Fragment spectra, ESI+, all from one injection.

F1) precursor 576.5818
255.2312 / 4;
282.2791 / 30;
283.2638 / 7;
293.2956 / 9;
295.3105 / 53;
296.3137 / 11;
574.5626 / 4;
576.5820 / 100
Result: Likely formula C37H74N3O ([M]+, ion C37H74N3O+). Class: Fatty Acyls. Estimated probability 0.86. tR 11.2 min.
Ranked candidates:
0.46 CCCCCCCCCCCCCCCC(=O)NCC[N+]1(C)CCN=C1CCCCCCCCCCCCCCC as [M]+
0.12 CCCCCCCCCCCCCCCCC1=NCCN1CCNC(=O)CCCCCCCCCCCCCCC as [M+H]+
0.03 CCCCCCCCCCCCCCCC(=O)NCCN1CC[N+](C)=C1CCCCCCCCCCCCCCC as [M]+
0.39 none of these
Peak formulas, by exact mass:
282.2791 C18H36NO+
293.2956 C19H37N2+
295.3105 C19H39N2+
576.5820 C37H74N3O+ precursor

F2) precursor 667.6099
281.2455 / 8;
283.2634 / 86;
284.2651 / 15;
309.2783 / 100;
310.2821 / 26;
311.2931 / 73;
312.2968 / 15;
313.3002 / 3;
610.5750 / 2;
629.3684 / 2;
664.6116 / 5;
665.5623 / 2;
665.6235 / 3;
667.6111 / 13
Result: Best ion formula, uncertain: C41H80NO5+. The selected precursor is its M+1 isotope peak. Estimated probability 0.74. tR 11.6 min.

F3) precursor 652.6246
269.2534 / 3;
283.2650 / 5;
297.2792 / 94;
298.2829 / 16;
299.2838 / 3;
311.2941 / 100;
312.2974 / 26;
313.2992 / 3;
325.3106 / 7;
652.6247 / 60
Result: Best ion formula, uncertain: C41H82NO4+. tR 13.3 min.
Peak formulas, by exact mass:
283.2650 C18H35O2+
297.2792 C19H37O2+
325.3106 C21H41O2+
652.6247 C41H82NO4+ precursor

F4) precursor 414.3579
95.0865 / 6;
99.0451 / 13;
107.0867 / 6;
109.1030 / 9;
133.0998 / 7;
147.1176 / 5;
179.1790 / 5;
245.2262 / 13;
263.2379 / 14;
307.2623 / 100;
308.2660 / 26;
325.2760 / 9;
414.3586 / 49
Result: Best ion formula, uncertain: C24H48NO4+. Much of the strong signal is not assigned to this ion. tR 6.7 min.

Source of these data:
Study organism: Homo sapiens
Instrument: maXis
This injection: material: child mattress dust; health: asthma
Title: Mattress Dust
